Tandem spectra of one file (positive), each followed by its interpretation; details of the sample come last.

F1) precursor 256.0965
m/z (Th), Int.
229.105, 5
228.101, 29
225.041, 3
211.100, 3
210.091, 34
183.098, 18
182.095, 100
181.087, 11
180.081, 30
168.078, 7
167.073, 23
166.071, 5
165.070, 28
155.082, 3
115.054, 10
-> [M+H]+ of C15H13NO3; best candidate, uncertain: O=Cc1ccc2n1C(Cc1ccccc1)C(=O)OC2. RT 6.9 min.
Peaks:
228.101 C14H14NO2+ (loss of CO)
210.091 C14H12NO+ (loss of CH2O2)
182.095 C13H12N+ (loss of C2H2O3)
180.081 C13H10N+ (loss of C2H4O3)
167.073 C12H9N+•
165.070 C13H9+ (loss of C2H5NO3)
115.054 C9H7+ (loss of C6H7NO3)
Structure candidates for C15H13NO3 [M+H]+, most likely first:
O=Cc1ccc2n1C(Cc1ccccc1)C(=O)OC2 0.62
O=C(O)Cc1cc2c([nH]1)C(=O)c1ccccc1CC2 0.04
none of these 0.34

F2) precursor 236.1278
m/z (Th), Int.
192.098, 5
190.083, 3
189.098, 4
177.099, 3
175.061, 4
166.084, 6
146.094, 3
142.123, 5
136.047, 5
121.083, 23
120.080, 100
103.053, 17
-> C13H18NO3+; most likely C13H17NO3 as [M+H]+. No structure assigned. This scan alone may not settle the call. RT 6.7 min.
Peaks:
120.080 C8H10N+ (loss of C5H8O3)
103.053 C8H7+ (loss of C5H11NO3)
Structure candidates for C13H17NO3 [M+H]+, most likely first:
Phe-C4:0, CCCC(=O)NC(Cc1ccccc1)C(=O)O 0.34
2-(2-methylpropanoylamino)-3-phenylpropanoic acid, CC(C)C(=O)NC(Cc1ccccc1)C(=O)O 0.03
none of these 0.63

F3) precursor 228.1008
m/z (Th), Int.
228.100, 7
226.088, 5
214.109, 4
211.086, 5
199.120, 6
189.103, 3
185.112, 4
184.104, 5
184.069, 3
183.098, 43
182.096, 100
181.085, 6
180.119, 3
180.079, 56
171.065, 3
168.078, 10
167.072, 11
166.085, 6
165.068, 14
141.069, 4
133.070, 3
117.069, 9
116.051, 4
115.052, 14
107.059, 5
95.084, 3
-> C14H14NO2+; most likely C14H13NO2 as [M+H]+. No structure assigned. This scan alone may not settle the call. RT 6.9 min.
Peaks:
228.100 C14H14NO2+ precursor
182.096 C13H12N+ (loss of CH2O2)
180.079 C13H10N+ (loss of CH4O2)
167.072 C12H9N+•
117.069 C9H9+ (loss of C5H5NO2)
Structure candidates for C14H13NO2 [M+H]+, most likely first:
2-(2-anilinophenyl)acetic acid, O=C(O)Cc1ccccc1Nc1ccccc1 0.38
1,2,3,4-tetrahydrobenzo[f]quinoline-3-carboxylic acid, O=C(O)C1CCc2c(ccc3ccccc23)N1 0.05
none of these 0.57

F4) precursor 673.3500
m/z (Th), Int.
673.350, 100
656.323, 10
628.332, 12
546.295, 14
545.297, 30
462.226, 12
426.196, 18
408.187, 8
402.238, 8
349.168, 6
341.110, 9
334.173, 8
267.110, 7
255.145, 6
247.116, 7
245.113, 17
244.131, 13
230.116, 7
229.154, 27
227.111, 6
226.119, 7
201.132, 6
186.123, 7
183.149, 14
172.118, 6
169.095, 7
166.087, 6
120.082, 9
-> Ion formula probably C31H50N6NaO9+. This scan alone may not settle the call. RT 6.7 min.
Peaks:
673.350 C31H50N6NaO9+ precursor
656.323 C31H47N5NaO9+ (loss of NH3)
628.332 C30H47N5NaO8+ (loss of CH3NO)
462.226 C28H32NO5+
334.173 C15H25N3NaO4+
267.110 C14H16N2NaO2+
230.116 C14H16NO2+
229.154 C11H21N2O3+
226.119 C13H17NNaO+
201.132 C6H18N4NaO2+
186.123 C8H16N3O2+
183.149 C10H19N2O+
172.118 C6H14N5O+
169.095 C6H11N5O+•

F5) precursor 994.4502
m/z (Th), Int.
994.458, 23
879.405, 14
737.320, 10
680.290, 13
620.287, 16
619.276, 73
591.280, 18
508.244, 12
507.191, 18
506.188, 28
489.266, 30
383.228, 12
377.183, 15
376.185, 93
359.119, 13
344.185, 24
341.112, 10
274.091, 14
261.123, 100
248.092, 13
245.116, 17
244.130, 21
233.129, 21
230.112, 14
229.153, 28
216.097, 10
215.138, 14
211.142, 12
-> Ion formula probably C47H64N9O15+. RT 6.8 min.
Peaks:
994.458 C47H64N9O15+ precursor
879.405 C39H59N8O15+ (loss of C8H5N)
376.185 C19H26N3O5+
261.123 C14H17N2O3+
248.092 C14H10N5+
245.116 C15H17O3+
244.130 C11H14N7+
230.112 C9H16N3O4+
229.153 C11H21N2O3+
216.097 C8H14N3O4+
215.138 C10H19N2O3+
211.142 C9H17N5O+•

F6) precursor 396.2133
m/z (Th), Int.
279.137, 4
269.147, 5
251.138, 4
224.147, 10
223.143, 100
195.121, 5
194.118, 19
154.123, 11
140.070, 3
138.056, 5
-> C19H30N3O6+; most likely C19H29N3O6 as [M+H]+. No structure assigned. RT 6.8 min.
Peaks:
223.143 C12H19N2O2+ (loss of C7H11NO4)
194.118 C11H16NO2+

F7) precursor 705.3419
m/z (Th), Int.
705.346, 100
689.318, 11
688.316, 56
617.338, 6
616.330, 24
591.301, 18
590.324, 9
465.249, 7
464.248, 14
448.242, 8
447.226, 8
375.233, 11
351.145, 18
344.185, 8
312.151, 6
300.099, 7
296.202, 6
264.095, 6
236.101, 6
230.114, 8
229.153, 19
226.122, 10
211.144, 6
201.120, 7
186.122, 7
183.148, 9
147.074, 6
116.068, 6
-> Not annotated. RT 6.9 min.

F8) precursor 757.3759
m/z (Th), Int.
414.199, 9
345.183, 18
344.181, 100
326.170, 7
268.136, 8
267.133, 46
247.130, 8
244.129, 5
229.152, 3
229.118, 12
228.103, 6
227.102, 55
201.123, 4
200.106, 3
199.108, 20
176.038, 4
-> Ion formula probably C37H53N6O11+. RT 6.8 min.
Peaks:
414.199 C22H28N3O5+
344.181 C15H26N3O6+
326.170 C15H24N3O5+
247.130 C11H15N6O+
244.129 C10H18N3O4+
199.108 C9H15N2O3+

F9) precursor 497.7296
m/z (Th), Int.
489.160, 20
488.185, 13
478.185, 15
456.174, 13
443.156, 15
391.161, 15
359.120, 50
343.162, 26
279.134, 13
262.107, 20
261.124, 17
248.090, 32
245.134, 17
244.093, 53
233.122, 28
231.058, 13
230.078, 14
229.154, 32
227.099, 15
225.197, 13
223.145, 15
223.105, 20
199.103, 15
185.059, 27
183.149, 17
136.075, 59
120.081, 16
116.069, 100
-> Fragments with one fitting formula: 136.075 C8H10NO+, 120.081 C8H10N+. Often a marker: 136.075 (tyrosine immonium), 120.081 (phenylalanine immonium); isomers are possible. RT 6.6 min.

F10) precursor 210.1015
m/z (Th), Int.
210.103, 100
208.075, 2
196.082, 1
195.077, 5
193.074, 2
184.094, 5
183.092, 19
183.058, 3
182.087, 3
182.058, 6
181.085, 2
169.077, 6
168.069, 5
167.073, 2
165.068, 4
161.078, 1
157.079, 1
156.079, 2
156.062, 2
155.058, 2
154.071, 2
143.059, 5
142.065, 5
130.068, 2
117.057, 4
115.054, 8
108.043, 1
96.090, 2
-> Probably not a sample metabolite as such: calcium adduct ion, CaC7H19N2ONa+. RT 6.9 min.

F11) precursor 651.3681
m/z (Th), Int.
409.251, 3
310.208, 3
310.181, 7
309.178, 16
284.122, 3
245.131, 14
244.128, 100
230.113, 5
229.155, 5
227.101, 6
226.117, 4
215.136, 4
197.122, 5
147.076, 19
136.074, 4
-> C31H51N6O9+; most likely C31H50N6O9 as [M+H]+. No structure assigned. RT 6.7 min.
Peaks:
244.128 C10H18N3O4+
230.113 C9H16N3O4+
227.101 C10H15N2O4+
226.117 C10H16N3O3+
147.076 C5H11N2O3+

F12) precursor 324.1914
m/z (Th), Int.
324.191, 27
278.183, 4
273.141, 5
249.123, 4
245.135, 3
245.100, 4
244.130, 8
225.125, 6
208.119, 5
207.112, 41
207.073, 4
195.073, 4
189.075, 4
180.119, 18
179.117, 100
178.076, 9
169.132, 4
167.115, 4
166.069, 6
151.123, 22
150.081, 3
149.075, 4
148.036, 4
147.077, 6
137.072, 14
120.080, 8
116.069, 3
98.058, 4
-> Ion formula probably C16H26N3O4+. RT 6.9 min.
Peaks:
324.191 C16H26N3O4+ precursor
207.112 C11H15N2O2+ (loss of C5H11NO2)
179.117 C10H15N2O+ (loss of C6H11NO3)
151.123 C9H15N2+ (loss of C7H11NO4)
147.077 C5H11N2O3+ (loss of C11H15NO)
120.080 C8H10N+

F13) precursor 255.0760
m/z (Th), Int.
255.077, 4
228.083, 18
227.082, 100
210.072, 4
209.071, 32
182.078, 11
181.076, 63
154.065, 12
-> Ion formula probably C14H11N2O3+. This spectrum alone may not be enough to confirm it. RT 7.0 min.

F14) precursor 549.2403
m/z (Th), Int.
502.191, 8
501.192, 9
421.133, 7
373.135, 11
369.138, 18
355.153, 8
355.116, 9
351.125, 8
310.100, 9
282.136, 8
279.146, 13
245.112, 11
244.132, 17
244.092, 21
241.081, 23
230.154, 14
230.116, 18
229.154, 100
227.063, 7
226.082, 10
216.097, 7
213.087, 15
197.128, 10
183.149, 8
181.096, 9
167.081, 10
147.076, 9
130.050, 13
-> Fragments with one fitting formula: 167.081 C8H11N2O2+, 147.076 C5H11N2O3+. RT 7.0 min.

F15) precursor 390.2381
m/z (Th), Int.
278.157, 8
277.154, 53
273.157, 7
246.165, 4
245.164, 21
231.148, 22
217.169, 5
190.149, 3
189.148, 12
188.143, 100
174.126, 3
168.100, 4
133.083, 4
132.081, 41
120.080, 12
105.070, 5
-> Ion formula probably C21H32N3O4+. RT 6.6 min.
Peaks:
277.154 C15H21N2O3+ (loss of C6H11NO)
245.164 C15H21N2O+ (loss of C6H11NO3)
231.148 C14H19N2O+ (loss of C7H13NO3)
217.169 C14H21N2+ (loss of C7H11NO4)
188.143 C13H18N+
168.100 C9H14NO2+
132.081 C9H10N+
120.080 C8H10N+
105.070 C8H9+

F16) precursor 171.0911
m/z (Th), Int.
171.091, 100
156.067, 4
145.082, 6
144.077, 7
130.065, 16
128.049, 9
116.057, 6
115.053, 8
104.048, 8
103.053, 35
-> The ion is C11H11N2+. Class: Diazines. This scan alone may not settle the call. RT 7.0 min.
Peaks:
171.091 C11H11N2+ precursor
156.067 C10H8N2+•
130.065 C9H8N+ (loss of C2H3N)
128.049 C9H6N+ (loss of C2H5N)
115.053 C9H7+ (loss of C2H4N2)
103.053 C8H7+ (loss of C3H4N2)

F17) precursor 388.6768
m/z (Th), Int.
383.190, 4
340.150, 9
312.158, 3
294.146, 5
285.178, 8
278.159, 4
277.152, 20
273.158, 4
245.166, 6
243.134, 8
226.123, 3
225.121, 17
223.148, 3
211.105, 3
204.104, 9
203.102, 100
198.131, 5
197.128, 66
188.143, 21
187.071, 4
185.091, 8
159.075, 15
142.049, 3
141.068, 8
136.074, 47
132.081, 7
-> Fragments with one fitting formula: 159.075 C6H11N2O3+, 132.081 C9H10N+. RT 6.9 min.

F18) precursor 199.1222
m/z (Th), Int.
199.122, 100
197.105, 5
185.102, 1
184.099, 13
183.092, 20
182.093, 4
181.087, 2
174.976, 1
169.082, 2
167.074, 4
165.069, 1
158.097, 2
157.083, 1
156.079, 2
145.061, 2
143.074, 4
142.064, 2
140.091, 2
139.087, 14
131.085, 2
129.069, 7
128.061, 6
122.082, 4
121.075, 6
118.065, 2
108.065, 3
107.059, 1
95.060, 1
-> The ion is C13H15N2+. This scan alone may not settle the call. RT 7.1 min.

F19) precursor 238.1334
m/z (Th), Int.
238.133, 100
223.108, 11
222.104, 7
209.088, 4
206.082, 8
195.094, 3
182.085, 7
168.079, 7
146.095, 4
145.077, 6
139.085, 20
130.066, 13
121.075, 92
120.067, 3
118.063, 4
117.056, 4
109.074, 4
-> C15H16N3+; most likely C15H15N3 as [M+H]+. No structure assigned. Class: Indoles and derivatives. This scan alone may not settle the call. RT 6.8 min.
Peaks:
238.133 C15H16N3+ precursor
168.079 C12H10N+ (loss of C3H6N2)
146.095 C10H12N+ (loss of C5H4N2)
121.075 C7H9N2+ (loss of C8H7N)

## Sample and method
Acquired on: maXis
Run details: run type: medium control; time: day 11; extract: methanol-water (4:1); medium: BHI broth, anaerobic
Dataset: C.acnes and S.aureus BHI coculture
Repository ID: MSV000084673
